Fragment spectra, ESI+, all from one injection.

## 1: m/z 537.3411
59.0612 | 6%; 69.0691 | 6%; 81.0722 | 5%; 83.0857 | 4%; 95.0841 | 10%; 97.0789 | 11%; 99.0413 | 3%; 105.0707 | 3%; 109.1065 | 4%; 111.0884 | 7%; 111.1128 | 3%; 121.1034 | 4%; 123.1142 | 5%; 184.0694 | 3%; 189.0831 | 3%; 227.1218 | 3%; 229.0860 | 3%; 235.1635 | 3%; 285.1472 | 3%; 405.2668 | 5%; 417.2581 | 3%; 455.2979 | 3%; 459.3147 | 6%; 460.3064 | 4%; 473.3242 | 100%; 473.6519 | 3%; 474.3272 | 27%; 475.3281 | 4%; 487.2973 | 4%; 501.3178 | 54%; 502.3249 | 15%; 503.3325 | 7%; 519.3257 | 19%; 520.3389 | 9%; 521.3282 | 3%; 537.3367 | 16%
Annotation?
Best ion formula, uncertain: C30H49O8+. Observed at 41.4 min.
Peak formulas, by exact mass: 69.0691 = C5H9+ | 83.0857 = C6H11+ | 95.0841 = C7H11+ | 473.3242 = C29H45O5+ | 501.3178 = C30H45O6+ | 502.3249 = C30H46O6+• | 519.3257 = C30H47O7+ | 537.3367 = C30H49O8+ (precursor)

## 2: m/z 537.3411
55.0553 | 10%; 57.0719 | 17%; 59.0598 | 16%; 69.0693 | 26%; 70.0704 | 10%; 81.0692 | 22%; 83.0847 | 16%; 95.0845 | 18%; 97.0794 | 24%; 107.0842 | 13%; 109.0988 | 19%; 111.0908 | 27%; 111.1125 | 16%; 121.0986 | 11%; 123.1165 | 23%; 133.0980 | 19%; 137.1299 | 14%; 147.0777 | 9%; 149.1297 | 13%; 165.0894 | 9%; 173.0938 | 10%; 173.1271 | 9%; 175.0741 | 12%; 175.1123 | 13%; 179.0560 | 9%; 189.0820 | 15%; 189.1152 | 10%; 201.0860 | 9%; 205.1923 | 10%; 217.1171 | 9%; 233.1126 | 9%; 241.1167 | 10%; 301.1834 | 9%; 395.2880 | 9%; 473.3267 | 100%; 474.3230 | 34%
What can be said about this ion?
Best ion formula, uncertain: C30H49O8+. Observed at 41.4 min.

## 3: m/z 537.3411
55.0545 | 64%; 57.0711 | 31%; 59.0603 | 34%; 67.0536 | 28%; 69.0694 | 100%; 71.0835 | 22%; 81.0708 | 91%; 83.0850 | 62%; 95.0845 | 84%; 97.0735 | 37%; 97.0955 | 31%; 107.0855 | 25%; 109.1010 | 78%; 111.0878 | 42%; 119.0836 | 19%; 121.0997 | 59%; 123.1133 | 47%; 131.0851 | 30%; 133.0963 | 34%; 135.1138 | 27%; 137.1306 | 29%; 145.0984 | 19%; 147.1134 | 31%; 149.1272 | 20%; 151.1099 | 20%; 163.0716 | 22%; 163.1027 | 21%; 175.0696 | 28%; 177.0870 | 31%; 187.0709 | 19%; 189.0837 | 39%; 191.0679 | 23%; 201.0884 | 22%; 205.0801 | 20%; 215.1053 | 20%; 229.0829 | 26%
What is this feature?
Low-mass fragments fit 149.1272 C6H17N2O2+, 131.0851 C10H11+, 109.1010 C8H13+, 107.0855 C8H11+, 83.0850 C6H11+, 69.0694 C5H9+, 67.0536 C5H7+, 59.0603 C2H7N2+, 55.0545 C4H7+. Observed at 41.4 min.

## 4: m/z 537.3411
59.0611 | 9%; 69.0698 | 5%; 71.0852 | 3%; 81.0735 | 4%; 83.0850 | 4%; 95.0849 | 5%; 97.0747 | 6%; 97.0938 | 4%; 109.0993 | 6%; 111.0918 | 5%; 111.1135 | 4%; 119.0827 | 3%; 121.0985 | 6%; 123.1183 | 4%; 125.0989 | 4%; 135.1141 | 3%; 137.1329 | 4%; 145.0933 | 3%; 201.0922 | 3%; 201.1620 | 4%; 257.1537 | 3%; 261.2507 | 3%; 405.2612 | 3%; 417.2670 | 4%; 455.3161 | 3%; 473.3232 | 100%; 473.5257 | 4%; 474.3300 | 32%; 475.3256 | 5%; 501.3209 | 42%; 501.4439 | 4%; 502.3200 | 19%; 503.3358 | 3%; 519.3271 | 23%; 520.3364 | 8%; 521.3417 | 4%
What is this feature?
Best ion formula, uncertain: C30H49O8+. Observed at 41.5 min.
Peak formulas, by exact mass: 69.0698 = C5H9+ | 95.0849 = C7H11+ | 473.3232 = C29H45O5+ | 474.3300 = C29H46O5+• | 501.3209 = C30H45O6+ | 519.3271 = C30H47O7+

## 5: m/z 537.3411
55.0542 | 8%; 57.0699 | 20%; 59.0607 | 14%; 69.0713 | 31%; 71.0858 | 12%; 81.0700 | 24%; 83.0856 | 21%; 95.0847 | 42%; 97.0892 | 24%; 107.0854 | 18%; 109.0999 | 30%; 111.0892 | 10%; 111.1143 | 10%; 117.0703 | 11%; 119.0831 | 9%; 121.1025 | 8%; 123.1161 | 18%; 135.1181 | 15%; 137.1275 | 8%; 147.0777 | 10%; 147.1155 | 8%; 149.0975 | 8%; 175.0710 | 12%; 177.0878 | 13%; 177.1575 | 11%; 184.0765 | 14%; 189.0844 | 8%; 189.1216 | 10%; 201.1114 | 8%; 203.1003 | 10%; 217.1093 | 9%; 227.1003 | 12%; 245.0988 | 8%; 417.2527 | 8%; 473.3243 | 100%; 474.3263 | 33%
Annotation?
Best ion formula, uncertain: C30H49O8+. Observed at 41.5 min.
Peak formulas, by exact mass: 55.0542 = C4H7+ | 57.0699 = C4H9+ | 71.0858 = C5H11+ | 81.0700 = C6H9+ | 83.0856 = C6H11+ | 95.0847 = C7H11+ | 107.0854 = C8H11+ | 109.0999 = C8H13+ | 117.0703 = C9H9+ | 123.1161 = C9H15+ | 147.1155 = C11H15+ | 201.1114 = C10H17O4+ | 245.0988 = C11H17O6+ | 473.3243 = C29H45O5+

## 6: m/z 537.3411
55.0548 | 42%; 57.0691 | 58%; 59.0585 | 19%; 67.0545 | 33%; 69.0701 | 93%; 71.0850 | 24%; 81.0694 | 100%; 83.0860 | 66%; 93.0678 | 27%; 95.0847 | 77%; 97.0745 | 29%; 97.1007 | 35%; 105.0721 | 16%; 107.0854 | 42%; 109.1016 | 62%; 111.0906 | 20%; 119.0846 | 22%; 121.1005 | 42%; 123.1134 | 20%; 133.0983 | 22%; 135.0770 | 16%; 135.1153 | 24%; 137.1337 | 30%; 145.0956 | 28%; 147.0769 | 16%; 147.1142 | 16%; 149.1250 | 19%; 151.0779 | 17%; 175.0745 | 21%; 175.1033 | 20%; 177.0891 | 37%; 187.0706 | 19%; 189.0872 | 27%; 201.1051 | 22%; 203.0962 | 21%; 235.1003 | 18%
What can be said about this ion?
Best ion formula, uncertain: C30H49O8+. Observed at 41.5 min.
Peak formulas, by exact mass: 55.0548 = C4H7+ | 57.0691 = C4H9+ | 67.0545 = C5H7+ | 69.0701 = C5H9+ | 71.0850 = C5H11+ | 81.0694 = C6H9+ | 83.0860 = C6H11+ | 95.0847 = C7H11+ | 97.1007 = C7H13+ | 107.0854 = C8H11+ | 109.1016 = C8H13+ | 119.0846 = C9H11+ | 121.1005 = C9H13+ | 135.1153 = C10H15+ | 175.0745 = C11H11O2+ | 177.0891 = C11H13O2+

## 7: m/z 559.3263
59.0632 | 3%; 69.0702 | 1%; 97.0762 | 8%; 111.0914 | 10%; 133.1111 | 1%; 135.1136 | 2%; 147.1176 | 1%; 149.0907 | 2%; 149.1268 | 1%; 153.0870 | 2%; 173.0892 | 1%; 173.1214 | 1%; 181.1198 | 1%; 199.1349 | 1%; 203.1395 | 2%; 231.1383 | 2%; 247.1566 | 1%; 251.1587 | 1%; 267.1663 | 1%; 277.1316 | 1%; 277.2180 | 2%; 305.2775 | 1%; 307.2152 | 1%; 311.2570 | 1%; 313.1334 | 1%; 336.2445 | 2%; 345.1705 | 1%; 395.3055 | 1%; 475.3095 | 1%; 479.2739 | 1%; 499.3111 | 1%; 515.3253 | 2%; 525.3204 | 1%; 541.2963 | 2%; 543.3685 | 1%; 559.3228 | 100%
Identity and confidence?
Low-mass fragments fit 149.1268 C6H17N2O2+, 149.0907 C5H13N2O3+, 111.0914 C6H11N2+, 97.0762 C5H9N2+, 69.0702 C5H9+. Observed at 41.5 min.

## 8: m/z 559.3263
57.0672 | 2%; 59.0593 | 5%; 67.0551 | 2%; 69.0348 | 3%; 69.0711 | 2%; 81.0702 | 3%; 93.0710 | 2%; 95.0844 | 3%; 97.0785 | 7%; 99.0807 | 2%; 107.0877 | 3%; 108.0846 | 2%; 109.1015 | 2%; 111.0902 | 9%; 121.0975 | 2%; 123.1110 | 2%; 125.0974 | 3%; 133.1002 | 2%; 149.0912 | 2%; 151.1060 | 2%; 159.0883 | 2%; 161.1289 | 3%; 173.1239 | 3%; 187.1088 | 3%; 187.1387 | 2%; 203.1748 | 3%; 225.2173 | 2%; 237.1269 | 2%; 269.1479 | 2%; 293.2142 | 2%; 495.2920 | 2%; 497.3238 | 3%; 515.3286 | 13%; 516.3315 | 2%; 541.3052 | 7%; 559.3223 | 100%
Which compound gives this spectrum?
Low-mass fragments fit 151.1060 C5H15N2O3+, 133.1002 C10H13+, 109.1015 C8H13+, 99.0807 C6H11O+, 81.0702 C6H9+, 67.0551 C5H7+, 59.0593 C2H7N2+. Observed at 41.5 min.

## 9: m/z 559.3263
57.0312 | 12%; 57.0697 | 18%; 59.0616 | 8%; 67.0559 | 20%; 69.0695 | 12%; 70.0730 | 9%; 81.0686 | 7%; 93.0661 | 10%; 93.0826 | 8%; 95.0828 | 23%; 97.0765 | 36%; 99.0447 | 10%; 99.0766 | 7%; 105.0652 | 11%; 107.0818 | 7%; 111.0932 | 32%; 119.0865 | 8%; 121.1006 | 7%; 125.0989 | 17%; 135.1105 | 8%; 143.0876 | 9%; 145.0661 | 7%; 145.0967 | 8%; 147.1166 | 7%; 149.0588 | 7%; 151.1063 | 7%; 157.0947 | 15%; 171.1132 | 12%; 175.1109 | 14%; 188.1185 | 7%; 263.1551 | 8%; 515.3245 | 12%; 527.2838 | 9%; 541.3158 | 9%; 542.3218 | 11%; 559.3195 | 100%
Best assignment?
Precursor loses H2O to 541.3158. Low-mass fragments fit 151.1063 C5H15N2O3+, 147.1166 C11H15+, 121.1006 C9H13+, 99.0447 C5H7O2+, 97.0765 C5H9N2+, 69.0695 C5H9+, 57.0697 C4H9+. Observed at 41.5 min.

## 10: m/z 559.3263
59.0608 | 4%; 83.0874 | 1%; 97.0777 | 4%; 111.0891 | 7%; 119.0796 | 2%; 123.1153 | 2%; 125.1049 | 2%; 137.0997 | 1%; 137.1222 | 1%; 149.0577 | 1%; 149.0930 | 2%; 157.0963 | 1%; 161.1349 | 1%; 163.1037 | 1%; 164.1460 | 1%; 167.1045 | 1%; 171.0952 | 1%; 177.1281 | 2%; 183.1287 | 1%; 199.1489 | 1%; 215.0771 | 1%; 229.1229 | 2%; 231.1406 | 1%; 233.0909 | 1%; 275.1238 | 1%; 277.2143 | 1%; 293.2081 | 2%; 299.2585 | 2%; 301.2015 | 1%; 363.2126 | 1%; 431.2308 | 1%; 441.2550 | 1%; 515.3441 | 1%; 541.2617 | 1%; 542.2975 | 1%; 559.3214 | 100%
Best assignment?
Precursor loses NH3 to 542.2975. Low-mass fragments fit 59.0608 C2H7N2+. Observed at 41.5 min.

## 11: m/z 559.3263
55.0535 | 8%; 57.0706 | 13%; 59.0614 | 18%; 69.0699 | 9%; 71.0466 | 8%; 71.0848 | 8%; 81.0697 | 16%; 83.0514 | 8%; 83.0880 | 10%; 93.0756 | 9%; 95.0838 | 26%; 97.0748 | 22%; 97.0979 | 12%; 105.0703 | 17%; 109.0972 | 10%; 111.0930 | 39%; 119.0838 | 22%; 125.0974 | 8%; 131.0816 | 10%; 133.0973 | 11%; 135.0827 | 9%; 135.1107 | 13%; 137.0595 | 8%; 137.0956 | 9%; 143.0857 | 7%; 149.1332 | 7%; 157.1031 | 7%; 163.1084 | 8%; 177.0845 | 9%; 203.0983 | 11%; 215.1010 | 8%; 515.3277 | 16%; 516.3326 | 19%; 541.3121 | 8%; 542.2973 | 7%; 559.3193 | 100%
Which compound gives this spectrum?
Precursor loses NH3 to 542.2973. Low-mass fragments fit 143.0857 C11H11+, 105.0703 C8H9+, 81.0697 C6H9+, 71.0848 C5H11+, 69.0699 C5H9+, 57.0706 C4H9+, 55.0535 C4H7+. Observed at 41.5 min.

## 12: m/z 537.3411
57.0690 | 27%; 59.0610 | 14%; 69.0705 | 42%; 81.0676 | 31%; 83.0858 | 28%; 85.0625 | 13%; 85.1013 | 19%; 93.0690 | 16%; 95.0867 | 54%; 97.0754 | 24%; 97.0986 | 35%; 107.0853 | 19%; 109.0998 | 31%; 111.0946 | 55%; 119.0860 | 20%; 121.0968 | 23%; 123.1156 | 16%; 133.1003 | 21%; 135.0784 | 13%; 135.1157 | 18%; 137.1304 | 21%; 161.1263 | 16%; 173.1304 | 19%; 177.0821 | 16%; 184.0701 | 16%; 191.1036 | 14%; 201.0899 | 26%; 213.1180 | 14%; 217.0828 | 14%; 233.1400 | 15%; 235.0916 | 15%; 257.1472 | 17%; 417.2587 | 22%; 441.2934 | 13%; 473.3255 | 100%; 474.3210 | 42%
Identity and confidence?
Best ion formula, uncertain: C30H49O8+. Observed at 41.6 min.

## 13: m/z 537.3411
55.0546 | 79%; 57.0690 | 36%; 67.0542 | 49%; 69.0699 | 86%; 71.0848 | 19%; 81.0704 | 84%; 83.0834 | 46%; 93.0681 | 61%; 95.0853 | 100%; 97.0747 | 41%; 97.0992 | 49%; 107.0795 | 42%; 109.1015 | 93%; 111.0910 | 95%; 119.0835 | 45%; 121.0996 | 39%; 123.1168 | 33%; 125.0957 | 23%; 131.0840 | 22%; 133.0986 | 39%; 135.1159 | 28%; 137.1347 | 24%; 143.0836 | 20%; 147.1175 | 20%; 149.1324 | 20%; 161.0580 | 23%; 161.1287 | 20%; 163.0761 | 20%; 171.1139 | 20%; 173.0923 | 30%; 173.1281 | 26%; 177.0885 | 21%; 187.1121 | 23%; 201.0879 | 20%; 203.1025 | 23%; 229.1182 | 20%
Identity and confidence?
Best ion formula, uncertain: C30H49O8+. Observed at 41.6 min.
Peak formulas, by exact mass: 55.0546 = C4H7+ | 57.0690 = C4H9+ | 67.0542 = C5H7+ | 69.0699 = C5H9+ | 71.0848 = C5H11+ | 81.0704 = C6H9+ | 95.0853 = C7H11+ | 109.1015 = C8H13+ | 121.0996 = C9H13+ | 123.1168 = C9H15+ | 125.0957 = C8H13O+ | 131.0840 = C10H11+ | 135.1159 = C10H15+ | 143.0836 = C11H11+ | 149.1324 = C11H17+ | 161.0580 = C10H9O2+ | 187.1121 = C13H15O+

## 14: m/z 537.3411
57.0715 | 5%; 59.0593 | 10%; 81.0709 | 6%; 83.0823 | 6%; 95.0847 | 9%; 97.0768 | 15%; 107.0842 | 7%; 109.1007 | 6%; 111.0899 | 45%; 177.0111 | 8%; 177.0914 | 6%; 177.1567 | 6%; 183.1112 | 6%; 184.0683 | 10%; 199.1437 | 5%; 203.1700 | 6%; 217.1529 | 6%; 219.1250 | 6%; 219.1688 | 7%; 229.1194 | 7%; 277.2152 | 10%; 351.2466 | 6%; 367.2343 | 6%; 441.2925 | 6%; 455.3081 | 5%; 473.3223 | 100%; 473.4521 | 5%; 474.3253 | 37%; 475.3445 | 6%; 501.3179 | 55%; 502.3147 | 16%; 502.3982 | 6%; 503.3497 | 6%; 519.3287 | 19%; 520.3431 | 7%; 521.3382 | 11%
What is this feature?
Best ion formula, uncertain: C30H49O8+. Observed at 41.7 min.
Peak formulas, by exact mass: 95.0847 = C7H11+ | 107.0842 = C8H11+ | 109.1007 = C8H13+ | 177.0914 = C11H13O2+ | 229.1194 = C15H17O2+ | 277.2152 = C18H29O2+ | 473.3223 = C29H45O5+ | 501.3179 = C30H45O6+ | 519.3287 = C30H47O7+

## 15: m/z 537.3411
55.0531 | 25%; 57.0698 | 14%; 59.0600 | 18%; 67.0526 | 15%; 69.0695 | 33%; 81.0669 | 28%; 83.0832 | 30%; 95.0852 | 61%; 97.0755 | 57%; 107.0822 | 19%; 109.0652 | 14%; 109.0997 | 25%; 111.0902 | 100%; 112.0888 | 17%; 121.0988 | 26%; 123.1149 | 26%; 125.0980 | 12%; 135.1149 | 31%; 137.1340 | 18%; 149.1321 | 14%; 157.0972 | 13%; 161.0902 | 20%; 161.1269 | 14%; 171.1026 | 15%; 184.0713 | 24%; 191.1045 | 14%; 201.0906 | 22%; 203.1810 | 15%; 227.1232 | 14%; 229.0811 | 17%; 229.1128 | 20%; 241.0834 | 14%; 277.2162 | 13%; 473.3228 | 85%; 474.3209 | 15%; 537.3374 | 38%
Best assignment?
Best ion formula, uncertain: C30H49O8+. Observed at 41.7 min.

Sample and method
Sample origin: Sarcandra hainanensis
Acquired on: 6520B Q-TOF LC/MS
Material: plant extract
Project: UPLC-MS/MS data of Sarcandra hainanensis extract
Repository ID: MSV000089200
